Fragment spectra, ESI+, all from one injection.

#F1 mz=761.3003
(299.139,999) = C17H19N2O3+
(475.170,575)
(300.141,210)
(476.174,172)
(184.073,82)
(241.133,61) = C15H17N2O+
(457.158,47)
(477.171,40)
(301.149,30)
Tentatively Bilirubin glucuronide, C=CC1=C(C)C(=Cc2[nH]c(Cc3[nH]c(C=C4NC(=O)C(C)=C4C=C)c(C)c3CCC(=O)O)c(CCC(=O)OC3OC(C(=O)O)C(O)C(O)C3O)c2C)NC1=O or a related isomer (C39H44N4O12, [M+H]+). Class: Tetrapyrroles and derivatives. Estimated probability 0.52. Elutes at 171 s.
Structure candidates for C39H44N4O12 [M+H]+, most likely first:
- Bilirubin glucuronide, C=CC1=C(C)C(=Cc2[nH]c(Cc3[nH]c(C=C4NC(=O)C(C)=C4C=C)c(C)c3CCC(=O)O)c(CCC(=O)OC3OC(C(=O)O)C(O)C(O)C3O)c2C)NC1=O (23%)
- mono(glucosyluronic acid)bilirubin, C=CC1=C(C)C(=Cc2[nH]c(Cc3[nH]c(C=C4NC(=O)C(C)=C4C=C)c(C)c3CCC(=O)OC3OC(C(=O)O)C(O)C(O)C3O)c(CCC(=O)O)c2C)NC1=O (21%)
- C=CC1=C(C)C(=Cc2[nH]c(Cc3[nH]c(C=C4NC(=O)C(C)=C4C=C)c(C)c3CCC(=O)O)c(CCC(=O)OC3C(O)C(O)OC(C(=O)O)C3O)c2C)NC1=O (3%)
- C=CC1=C(C)C(=Cc2[nH]c(Cc3[nH]c(C=C4NC(=O)C(C)=C4C=C)c(C)c3CCC(=O)O)c(CCC(=O)OC3C(O)OC(C(=O)O)C(O)C3O)c2C)NC1=O (3%)
- other (50%)

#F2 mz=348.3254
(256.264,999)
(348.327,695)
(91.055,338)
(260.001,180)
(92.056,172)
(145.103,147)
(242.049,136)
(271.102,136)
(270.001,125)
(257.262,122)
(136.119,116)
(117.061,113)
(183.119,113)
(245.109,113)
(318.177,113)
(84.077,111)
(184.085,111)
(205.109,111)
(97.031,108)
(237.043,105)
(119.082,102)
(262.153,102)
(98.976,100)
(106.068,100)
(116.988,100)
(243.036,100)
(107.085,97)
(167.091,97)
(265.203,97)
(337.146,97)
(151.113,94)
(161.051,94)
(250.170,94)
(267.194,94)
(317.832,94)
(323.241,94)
Tentative composition C23H42NO+. Some main peaks are unassigned, so the spectrum may be mixed. Elutes at 163 s.

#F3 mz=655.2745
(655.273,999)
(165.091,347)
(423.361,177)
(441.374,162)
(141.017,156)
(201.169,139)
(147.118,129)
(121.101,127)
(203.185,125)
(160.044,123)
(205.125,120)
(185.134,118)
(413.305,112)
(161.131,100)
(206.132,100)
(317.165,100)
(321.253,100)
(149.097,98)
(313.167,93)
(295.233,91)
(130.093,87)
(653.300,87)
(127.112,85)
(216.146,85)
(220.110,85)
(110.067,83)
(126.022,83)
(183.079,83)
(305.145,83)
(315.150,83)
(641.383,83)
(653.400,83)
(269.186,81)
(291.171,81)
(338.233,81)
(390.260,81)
Tentative composition C36H39N4O8+. This scan alone may not settle the call. Elutes at 157 s.

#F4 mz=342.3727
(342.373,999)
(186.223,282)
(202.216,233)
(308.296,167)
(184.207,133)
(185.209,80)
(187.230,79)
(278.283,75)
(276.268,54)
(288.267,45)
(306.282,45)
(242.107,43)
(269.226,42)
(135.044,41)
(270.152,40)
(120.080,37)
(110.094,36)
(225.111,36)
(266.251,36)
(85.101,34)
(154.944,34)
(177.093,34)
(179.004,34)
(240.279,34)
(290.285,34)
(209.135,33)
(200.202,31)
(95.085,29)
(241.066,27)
Tentative composition C22H48NO+. Elutes at 187 s.

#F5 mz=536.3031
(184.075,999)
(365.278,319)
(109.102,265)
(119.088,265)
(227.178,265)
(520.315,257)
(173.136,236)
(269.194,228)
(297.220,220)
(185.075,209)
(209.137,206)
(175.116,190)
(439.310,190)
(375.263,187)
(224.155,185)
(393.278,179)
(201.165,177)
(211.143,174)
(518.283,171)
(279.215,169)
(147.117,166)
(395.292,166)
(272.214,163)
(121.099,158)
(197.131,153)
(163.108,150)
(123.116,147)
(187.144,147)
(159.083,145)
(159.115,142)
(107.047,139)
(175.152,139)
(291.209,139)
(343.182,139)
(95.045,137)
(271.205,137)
Small ions: 147.117 C11H15+, 109.102 C8H13+. Elutes at 155 s.

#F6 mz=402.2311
(277.216,999) = C18H29O2+
(126.022,557) = C2H8NO3S+
(135.117,338) = C10H15+
(93.069,321) = C7H9+
(121.102,290)
(95.085,255) = C7H11+
(107.086,245) = C8H11+
(259.205,212) = C18H27O+
(159.118,201)
(147.116,192) = C11H15+
(249.222,188) = C17H29O+
(81.069,185) = C6H9+
(133.102,148) = C10H13+
(231.211,136) = C17H27+
(119.084,135)
(161.134,128)
(149.131,125)
(109.101,125) = C8H13+
(105.071,113) = C8H9+
(278.219,95)
(111.080,93) = C7H11O+
(171.117,93) = C13H15+
(241.197,86)
(131.084,85)
(97.100,84) = C7H13+
(175.147,84)
(137.061,71)
(91.050,70)
(165.134,70)
(175.111,70) = C12H15O+
(242.162,68)
(137.097,67)
(79.054,65) = C6H7+
(199.149,64) = C15H19+
(134.109,63)
(108.009,61)
Tentatively the lipid FA 18:3;O amide of taurine (C20H35NO5S, [M+H]+). Estimated probability 0.60. Elutes at 169 s.

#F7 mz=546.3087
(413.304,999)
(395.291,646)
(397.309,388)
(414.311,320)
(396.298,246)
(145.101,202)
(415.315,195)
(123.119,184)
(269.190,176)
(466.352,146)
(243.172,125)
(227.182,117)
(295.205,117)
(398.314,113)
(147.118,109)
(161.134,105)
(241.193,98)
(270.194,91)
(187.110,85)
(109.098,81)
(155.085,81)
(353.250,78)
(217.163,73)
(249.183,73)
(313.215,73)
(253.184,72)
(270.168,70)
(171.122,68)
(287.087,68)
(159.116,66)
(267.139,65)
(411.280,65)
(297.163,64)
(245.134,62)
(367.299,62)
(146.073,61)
The ion is C27H48NO8S+. This ion alone may not settle the call. Elutes at 158 s.

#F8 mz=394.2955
(85.028,999) = C4H5O2+
(394.293,730) = C23H40NO4+ (precursor)
(144.103,510)
(107.085,374) = C8H11+
(149.131,243)
(121.101,223) = C9H13+
(191.179,207) = C14H23+
(135.082,198)
(131.083,179)
(135.117,164) = C10H15+
(173.134,155)
(145.102,151) = C11H13+
(93.067,145)
(109.102,145) = C8H13+
(157.048,132) = C7H9O4+
(91.054,131) = C7H7+
(189.166,125)
(149.100,124)
(95.084,119)
(94.073,104)
(147.115,101)
(133.101,97) = C10H13+
(117.070,87) = C9H9+
(161.133,85) = C12H17+
(187.148,85) = C14H19+
(233.191,84)
(206.195,78)
(177.130,71)
(215.180,70) = C16H23+
(119.083,65)
(165.128,65) = C11H17O+
(213.170,63)
(150.099,60)
(150.138,60)
(98.062,58)
(77.046,57)
The ion is C23H40NO4+. This scan alone may not settle the call. Estimated probability 0.91. Elutes at 183 s.

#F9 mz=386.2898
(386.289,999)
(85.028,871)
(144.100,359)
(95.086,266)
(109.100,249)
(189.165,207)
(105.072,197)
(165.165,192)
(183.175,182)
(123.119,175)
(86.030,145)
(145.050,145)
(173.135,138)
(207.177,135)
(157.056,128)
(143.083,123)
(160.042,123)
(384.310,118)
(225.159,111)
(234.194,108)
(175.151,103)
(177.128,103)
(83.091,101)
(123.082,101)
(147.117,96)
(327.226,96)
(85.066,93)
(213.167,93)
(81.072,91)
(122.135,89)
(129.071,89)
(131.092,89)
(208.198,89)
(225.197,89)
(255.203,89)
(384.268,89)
The ion is C21H40NO5+. Elutes at 161 s.

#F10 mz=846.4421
(119.086,999) = C9H11+
(135.081,375) = C9H11O+
(415.211,371) = C24H31O6+
(281.140,222) = C15H21O5+
(437.193,202)
(416.213,127)
(129.054,97) = C6H9O3+
(120.089,90)
(147.064,75)
(282.140,64)
(136.085,62)
(111.044,28)
(295.119,28)
(104.065,22)
(417.216,20)
Tentative composition C48H64NO12+. This ion alone may not settle the call. Estimated probability 0.70. Elutes at 185 s.

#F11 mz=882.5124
(468.308,999)
(184.074,631) = C5H15NO4P+
(469.313,268)
(104.107,262) = C5H14NO+
(318.302,260)
(437.192,154)
(285.241,151) = C17H33O3+
(450.289,114)
(119.087,89)
(337.249,88) = C17H38O4P+
(258.113,78) = C15H16NO3+
(415.212,76) = C24H31O6+
(451.304,76) = C26H43O6+
(470.306,76) = C32H40NO2+
(281.136,73)
(462.710,70)
(438.201,66)
(471.054,66)
(288.286,65)
(117.072,61)
(135.120,61)
(141.061,60)
(466.355,60) = C27H48NO5+
(842.915,60)
(77.074,58)
(407.307,58)
(462.256,58)
(806.410,58)
(173.077,56)
(195.046,56)
(305.187,56) = C15H30O4P+
(352.308,56)
(405.220,56)
(529.286,56)
(135.081,55) = C9H11O+
(136.082,55)
Tentative composition C46H77NO13P+. Estimated probability 0.52. Elutes at 185 s.
Structure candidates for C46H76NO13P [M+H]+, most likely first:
- CCC=CCC=CCC=CCC=CCCCCCCC(=O)OC(COC(=O)CCCCCCC1C(=O)CC(O)C1C=CC(O)CCCCC)COP(=O)(O)OCC(N)C(=O)O (5%)
- CCC=CCC=CCC=CCC=CCCCCCCC(=O)OC(COC(=O)CCCCCCC1C(O)CC(=O)C1C=CC(O)CCCCC)COP(=O)(O)OCC(N)C(=O)O (5%)
- other (90%)

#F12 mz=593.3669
(417.336,999) = C27H45O3+
(399.324,738) = C27H43O2+
(381.314,364) = C27H41O+
(418.339,276)
(141.018,243) = C6H5O4+
(177.129,202)
(400.329,169)
(382.320,112)
(97.063,86)
(271.203,76)
(145.103,71)
(173.133,71) = C13H17+
(253.197,71)
(223.208,64)
(269.190,61) = C19H25O+
(175.113,60)
(107.083,59)
(175.149,59) = C13H19+
(415.317,57)
(235.209,56)
(137.094,54)
(95.085,53) = C7H11+
(147.117,50) = C11H15+
(161.096,50) = C11H13O+
(171.118,50)
(215.143,50) = C15H19O+
(149.095,49)
(363.302,47)
(159.031,46)
(341.279,45)
(142.021,43)
(149.131,43)
(229.159,42) = C16H21O+
(239.180,42) = C18H23+
(159.116,40) = C12H15+
(199.146,40)
The ion is C33H53O9+. This scan alone may not settle the call. Estimated probability 0.93. Elutes at 174 s.

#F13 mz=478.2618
(353.248,999) = C24H33O2+
(126.022,884) = C2H8NO3S+
(177.127,646) = C12H17O+
(335.236,590) = C24H31O+
(217.160,550) = C15H21O+
(478.260,490) = C26H40NO5S+ (precursor)
(208.063,389) = C7H14NO4S+
(161.095,338) = C11H13O+
(211.149,321) = C16H19+
(175.112,317) = C12H15O+
(173.132,282) = C13H17+
(354.251,282)
(460.253,282) = C26H38NO4S+
(159.117,281) = C12H15+
(286.217,279) = C19H28NO+
(175.147,277) = C13H19+
(163.109,255)
(199.148,251) = C15H19+
(197.132,237) = C15H17+
(183.118,223) = C14H15+
(171.116,215) = C13H15+
(133.100,198)
(157.101,195) = C12H13+
(218.160,190)
(342.172,187) = C17H28NO4S+
(147.081,186)
(149.133,186) = C11H17+
(147.117,173) = C11H15+
(187.147,172) = C14H19+
(97.064,167) = C6H9O+
(119.086,167) = C9H11+
(137.096,160) = C9H13O+
(121.102,156) = C9H13+
(169.101,148) = C13H13+
(173.098,148)
(243.172,146)
Likely formula C26H39NO5S ([M+H]+, ion C26H40NO5S+). Estimated probability 0.89. Elutes at 153 s.
Structure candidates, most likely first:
- CC(CCC(=O)NCCS(=O)(=O)O)C1CCC2C3C=CC4=CC(=O)CCC4(C)C3CCC12C as [M+H]+ (in silico) (17%)
- CC(CCC(=O)NCCS(=O)(=O)O)C1CCC2C3C(O)CC4=CC(=O)CCC4(C)C3CCC12C as [M+H-H2O]+ (6%)
- other (77%)

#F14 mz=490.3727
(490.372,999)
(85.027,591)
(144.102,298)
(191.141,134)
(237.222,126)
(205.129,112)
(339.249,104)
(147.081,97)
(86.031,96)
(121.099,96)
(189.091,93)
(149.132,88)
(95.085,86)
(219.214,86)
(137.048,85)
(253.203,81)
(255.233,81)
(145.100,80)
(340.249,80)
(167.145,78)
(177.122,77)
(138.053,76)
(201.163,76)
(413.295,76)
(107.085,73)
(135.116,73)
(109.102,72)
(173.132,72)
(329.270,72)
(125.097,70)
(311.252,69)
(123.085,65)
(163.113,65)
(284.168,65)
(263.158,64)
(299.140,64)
Tentative composition C26H52NO7+. This scan alone may not settle the call. Elutes at 153 s.

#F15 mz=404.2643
(141.019,999) = C6H5O4+
(123.117,212) = C9H15+
(95.084,166)
(137.133,165) = C10H17+
(109.100,161) = C8H13+
(95.012,124) = C5H3O2+
(111.117,111) = C8H15+
(107.084,84)
(113.024,77)
(193.193,76)
(337.169,69)
(85.029,62) = C4H5O2+
(142.020,62)
(211.206,62) = C14H27O+
(121.102,56) = C9H13+
(81.070,55) = C6H9+
(135.080,54) = C9H11O+
(131.031,50)
(217.111,48)
(267.163,47)
(133.101,47) = C10H13+
(101.028,42)
(109.067,39)
(321.173,39)
(319.162,37)
(110.073,36)
(123.009,34)
(149.133,34)
(162.993,34)
(98.974,33)
(165.013,33)
(126.013,33)
(365.167,32)
(92.059,31)
(146.996,31)
(161.131,31)
Likely formula C20H34O7 ([M+NH4]+, ion C20H38NO7+). This scan alone may not settle the call. Estimated probability 0.71. Elutes at 175 s.
Structure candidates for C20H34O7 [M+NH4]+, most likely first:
- CCCCCCCCCCCCCC(=O)OCC(O)C1OC(=O)C(O)=C1O (9%)
- CCCCCCCCCCCCCC(=O)OCC(O)C1OC(=O)C(O)C1=O (4%)
- CCCCCCCCCCCCOC1=C(O)C(C(O)COC(C)=O)OC1=O (4%)
- other (83%)

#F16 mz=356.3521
(356.352,999) = C22H46NO2+ (precursor)
(216.195,266) = C12H26NO2+
(186.222,245) = C12H28N+
(85.028,131) = C4H5O2+
(144.102,72) = C7H14NO2+
(95.083,61)
(147.121,52)
(65.892,36)
(217.202,33)
(109.100,30)
(185.008,30)
(244.215,30)
(129.080,30)
(131.108,30)
(97.061,29)
(119.087,29)
(145.099,29)
(231.044,29)
(116.068,28)
(179.182,28)
(272.057,28)
(304.096,28)
(157.096,27)
(206.086,27)
(79.057,26)
(135.115,26)
(182.188,26)
(248.984,26)
(148.960,25)
(155.066,25)
(170.062,25)
(214.081,25)
(198.186,23) = C12H24NO+
(184.205,22) = C12H26N+
(167.025,21)
(187.226,17)
Tentative composition C22H46NO2+. Estimated probability 0.80. Elutes at 180 s.
Structure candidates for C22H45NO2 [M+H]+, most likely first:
- decyl 6-(hexylamino)hexanoate, CCCCCCCCCCOC(=O)CCCCCNCCCCCC (8%)
- other (92%)

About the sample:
Organism or sample type: Mus musculus
MS platform: impact
Genotype: ApoE knockout
Material: feces
Study: ApoE-Knockout Mice Hypoxia Antibiotics
Tags: Fecal, Mouse, Hypoxia
Repository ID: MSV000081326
